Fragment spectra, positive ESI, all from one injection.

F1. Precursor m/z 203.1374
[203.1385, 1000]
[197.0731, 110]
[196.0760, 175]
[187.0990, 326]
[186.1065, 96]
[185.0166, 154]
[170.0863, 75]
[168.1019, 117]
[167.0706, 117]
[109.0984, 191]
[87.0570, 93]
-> Tentative composition C9H19N2O3+. A better scan would help confirm this. tR 2.5 min.

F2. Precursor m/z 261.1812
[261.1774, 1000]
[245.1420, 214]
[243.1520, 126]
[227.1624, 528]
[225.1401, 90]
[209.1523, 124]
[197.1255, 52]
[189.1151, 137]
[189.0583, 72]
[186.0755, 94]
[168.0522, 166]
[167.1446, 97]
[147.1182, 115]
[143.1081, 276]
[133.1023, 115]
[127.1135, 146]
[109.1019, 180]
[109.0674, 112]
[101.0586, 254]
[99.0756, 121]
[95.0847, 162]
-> By mass alone: 109.1019 C8H13+. tR 3.1 min.

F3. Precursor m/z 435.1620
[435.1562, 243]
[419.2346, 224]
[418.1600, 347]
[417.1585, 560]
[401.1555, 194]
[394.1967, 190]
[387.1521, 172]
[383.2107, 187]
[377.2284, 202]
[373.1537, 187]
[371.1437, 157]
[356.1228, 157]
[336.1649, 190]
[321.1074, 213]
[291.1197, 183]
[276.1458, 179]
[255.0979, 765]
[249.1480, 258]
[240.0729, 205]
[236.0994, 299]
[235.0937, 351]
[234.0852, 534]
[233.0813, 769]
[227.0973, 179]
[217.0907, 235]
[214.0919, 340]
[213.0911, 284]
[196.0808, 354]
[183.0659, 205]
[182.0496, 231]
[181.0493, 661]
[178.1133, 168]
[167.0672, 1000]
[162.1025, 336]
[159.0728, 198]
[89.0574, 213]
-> Tentative composition C22H27O9+. A better scan would help confirm this. Some main peaks are unassigned, so the spectrum may be mixed. tR 3.5 min.

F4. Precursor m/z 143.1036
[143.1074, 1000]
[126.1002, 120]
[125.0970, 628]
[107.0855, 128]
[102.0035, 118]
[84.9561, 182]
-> No confident match or formula. tR 1.8 min.

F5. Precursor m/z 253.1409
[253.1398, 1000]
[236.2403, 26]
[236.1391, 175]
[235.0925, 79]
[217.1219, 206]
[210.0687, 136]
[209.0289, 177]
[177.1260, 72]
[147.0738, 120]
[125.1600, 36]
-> Tentative composition C12H22NaO4+. A better scan would help confirm this. tR 3.1 min.

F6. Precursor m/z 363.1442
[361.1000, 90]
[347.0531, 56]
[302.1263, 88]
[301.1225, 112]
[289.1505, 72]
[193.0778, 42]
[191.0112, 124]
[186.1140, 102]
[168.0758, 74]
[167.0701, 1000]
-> Tentative composition C19H23O7+. tR 2.5 min.
Peaks: 167.0701 C9H11O3+

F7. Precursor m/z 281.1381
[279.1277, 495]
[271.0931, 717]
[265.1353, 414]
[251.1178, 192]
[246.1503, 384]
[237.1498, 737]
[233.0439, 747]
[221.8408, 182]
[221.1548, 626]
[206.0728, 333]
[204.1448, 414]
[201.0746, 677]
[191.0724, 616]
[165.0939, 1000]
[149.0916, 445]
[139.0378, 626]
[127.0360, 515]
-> Precursor loses CO2 to 237.1498. By mass alone: 149.0916 C5H13N2O3+. tR 2.9 min.

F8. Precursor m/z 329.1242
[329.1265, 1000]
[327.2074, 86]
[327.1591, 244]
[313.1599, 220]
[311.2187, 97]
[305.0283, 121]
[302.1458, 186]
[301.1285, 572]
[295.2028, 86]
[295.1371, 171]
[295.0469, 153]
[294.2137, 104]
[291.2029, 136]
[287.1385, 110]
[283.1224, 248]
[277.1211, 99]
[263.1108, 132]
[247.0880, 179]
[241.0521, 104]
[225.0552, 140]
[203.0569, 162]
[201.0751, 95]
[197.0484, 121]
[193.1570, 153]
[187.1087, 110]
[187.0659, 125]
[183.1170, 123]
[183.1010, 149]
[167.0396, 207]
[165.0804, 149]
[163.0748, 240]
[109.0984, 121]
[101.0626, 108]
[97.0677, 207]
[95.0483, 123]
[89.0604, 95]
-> Precursor loses CO to 301.1285, H2S to 295.1371. By mass alone: 89.0604 C4H9O2+. tR 3.1 min.

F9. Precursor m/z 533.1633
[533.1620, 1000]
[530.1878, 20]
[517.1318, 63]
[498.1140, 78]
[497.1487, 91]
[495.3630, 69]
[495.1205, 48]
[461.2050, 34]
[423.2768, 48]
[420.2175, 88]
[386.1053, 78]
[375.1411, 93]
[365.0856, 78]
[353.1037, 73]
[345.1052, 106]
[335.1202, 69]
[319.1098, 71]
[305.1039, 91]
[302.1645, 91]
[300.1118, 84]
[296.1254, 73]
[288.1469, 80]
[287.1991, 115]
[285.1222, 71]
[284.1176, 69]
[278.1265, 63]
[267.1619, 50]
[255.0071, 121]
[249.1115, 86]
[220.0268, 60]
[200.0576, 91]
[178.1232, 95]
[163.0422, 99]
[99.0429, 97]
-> Likely formula C24H30O12 ([M+Na]+, ion C24H30NaO12+). Another ion of the same compound would help confirm this. tR 3.2 min.
Peaks: 533.1620 C24H30NaO12+ (precursor); 517.1318 C23H26NaO12+ loss of CH4; 353.1037 C11H22NaO11+; 335.1202 C10H23O12+; 305.1039 C16H17O6+; 296.1254 C15H20O6+•; 288.1469 C19H21NaO+•; 278.1265 C17H19NaO2+•; 249.1115 C14H17O4+; 99.0429 C5H7O2+

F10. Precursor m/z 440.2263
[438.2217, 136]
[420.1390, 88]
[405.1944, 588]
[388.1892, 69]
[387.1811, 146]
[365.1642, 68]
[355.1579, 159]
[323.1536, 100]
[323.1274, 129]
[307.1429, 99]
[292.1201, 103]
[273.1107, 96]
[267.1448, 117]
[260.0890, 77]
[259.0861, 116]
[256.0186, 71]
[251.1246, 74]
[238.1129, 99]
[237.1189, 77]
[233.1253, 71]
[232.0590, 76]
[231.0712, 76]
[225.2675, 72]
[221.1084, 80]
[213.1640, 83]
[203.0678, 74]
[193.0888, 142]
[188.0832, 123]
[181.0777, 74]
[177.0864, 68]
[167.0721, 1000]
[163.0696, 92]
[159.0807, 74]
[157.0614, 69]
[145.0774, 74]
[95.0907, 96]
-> Tentative composition C22H34NO8+. tR 3.3 min.
Peaks: 387.1811 C22H27O6+ loss of 2 H2O + NH3; 323.1536 C20H21NO3+•; 323.1274 C20H19O4+; 267.1448 C11H23O7+; 232.0590 C12H10NO4+; 213.1640 C16H21+; 193.0888 C14H11N+•; 188.0832 C12H12O2+•; 167.0721 C12H9N+•; 159.0807 C11H11O+

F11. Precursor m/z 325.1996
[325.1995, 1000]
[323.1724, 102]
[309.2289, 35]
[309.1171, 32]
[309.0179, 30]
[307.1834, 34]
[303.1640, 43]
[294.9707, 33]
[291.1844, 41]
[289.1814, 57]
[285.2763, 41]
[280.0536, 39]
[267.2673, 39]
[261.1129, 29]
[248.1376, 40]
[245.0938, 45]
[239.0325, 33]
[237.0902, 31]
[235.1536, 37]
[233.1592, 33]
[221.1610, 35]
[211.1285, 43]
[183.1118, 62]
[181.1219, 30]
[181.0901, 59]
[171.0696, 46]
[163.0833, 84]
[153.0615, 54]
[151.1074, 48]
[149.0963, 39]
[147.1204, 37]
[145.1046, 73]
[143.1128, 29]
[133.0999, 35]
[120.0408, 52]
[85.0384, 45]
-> Tentative composition C16H30NaO5+. A better scan would help confirm this. tR 3.4 min.

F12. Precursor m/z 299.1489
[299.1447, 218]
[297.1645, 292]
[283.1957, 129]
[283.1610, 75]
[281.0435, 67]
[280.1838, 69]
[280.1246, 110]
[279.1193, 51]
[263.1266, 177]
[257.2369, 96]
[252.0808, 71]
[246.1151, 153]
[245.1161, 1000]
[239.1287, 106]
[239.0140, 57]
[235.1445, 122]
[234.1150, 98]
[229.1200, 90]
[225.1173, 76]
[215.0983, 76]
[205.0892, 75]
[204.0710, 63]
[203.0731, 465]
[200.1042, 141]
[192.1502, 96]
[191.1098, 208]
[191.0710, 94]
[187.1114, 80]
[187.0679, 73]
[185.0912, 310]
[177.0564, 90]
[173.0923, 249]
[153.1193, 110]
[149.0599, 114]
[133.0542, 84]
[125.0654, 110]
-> Tentative composition C15H23O6+. Some main peaks are unassigned, so the spectrum may be mixed. tR 2.7 min.

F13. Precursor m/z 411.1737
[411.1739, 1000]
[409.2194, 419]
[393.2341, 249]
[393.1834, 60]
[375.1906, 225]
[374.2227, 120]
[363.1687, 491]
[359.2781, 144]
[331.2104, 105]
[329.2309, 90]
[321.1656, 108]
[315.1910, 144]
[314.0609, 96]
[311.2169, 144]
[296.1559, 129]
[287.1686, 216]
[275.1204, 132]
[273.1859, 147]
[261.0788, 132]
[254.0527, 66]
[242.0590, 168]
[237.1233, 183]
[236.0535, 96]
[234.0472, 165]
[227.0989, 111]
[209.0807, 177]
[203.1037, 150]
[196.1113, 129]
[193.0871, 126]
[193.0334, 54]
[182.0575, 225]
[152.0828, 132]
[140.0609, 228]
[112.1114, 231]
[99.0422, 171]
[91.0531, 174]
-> Likely formula C17H31ClN2O5S ([M+H]+, ion C17H32ClN2O5S+). A better scan would help confirm this. tR 3.4 min.
Ranked candidates for C17H31ClN2O5S [M+H]+: Pirlimycin, CCC1CCNC(C(=O)NC(C(C)Cl)C2OC(SC)C(O)C(O)C2O)C1: 0.34; CCC1CC(C(=O)NC(C(C)Cl)C2OC(SC)C(O)C(O)C2O)N(C)C1: 0.05; CSC1OC(C(NC(=O)C2CC(C)CCCN2)C(C)Cl)C(O)C(O)C1O: 0.03; something else: 0.58
Peaks: 411.1739 C17H32ClN2O5S+ (precursor); 363.1687 C16H28ClN2O5+ loss of CH4S; 321.1656 C16H30ClO2S+ loss of CH2N2O3; 315.1910 C15H27N2O5+ loss of C2H5ClS; 287.1686 C15H27O3S+; 275.1204 C15H19N2OS+; 237.1233 C11H22ClO3+; 227.0989 C8H20ClN2OS+; 209.0807 C11H13O4+; 203.1037 C8H15N2O4+; 196.1113 C14H14N+; 193.0871 C11H13O3+; 182.0575 C6H13ClNO3+; 152.0828 C6H15ClNO+; 140.0609 C11H8+•; 112.1114 C7H14N+; 91.0531 C7H7+

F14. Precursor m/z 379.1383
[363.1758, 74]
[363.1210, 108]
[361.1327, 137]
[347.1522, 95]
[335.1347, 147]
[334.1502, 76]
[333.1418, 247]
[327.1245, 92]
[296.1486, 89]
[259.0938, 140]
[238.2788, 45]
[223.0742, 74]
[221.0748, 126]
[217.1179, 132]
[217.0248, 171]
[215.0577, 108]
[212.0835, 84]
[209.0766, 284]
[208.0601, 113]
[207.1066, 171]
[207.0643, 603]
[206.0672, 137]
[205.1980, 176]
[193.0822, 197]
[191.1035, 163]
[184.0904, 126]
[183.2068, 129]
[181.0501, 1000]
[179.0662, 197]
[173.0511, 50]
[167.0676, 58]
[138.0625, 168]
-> Tentative composition C19H23O8+. A better scan would help confirm this. Some main peaks are unassigned, so the spectrum may be mixed. tR 3.1 min.

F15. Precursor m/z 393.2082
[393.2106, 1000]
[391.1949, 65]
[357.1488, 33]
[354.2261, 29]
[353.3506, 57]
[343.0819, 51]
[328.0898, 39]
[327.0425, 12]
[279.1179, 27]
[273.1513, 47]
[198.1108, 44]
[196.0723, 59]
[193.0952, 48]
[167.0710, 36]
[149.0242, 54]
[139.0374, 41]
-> Composition C16H34NaO9+; not identified further. Another ion of the same compound would help confirm this. tR 2.6 min.

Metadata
Species: Homo sapiens
Instrument: maXis
Preparation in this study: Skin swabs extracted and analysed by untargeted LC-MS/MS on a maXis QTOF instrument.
Material: skin swab
Clinical group: psoriasis
Data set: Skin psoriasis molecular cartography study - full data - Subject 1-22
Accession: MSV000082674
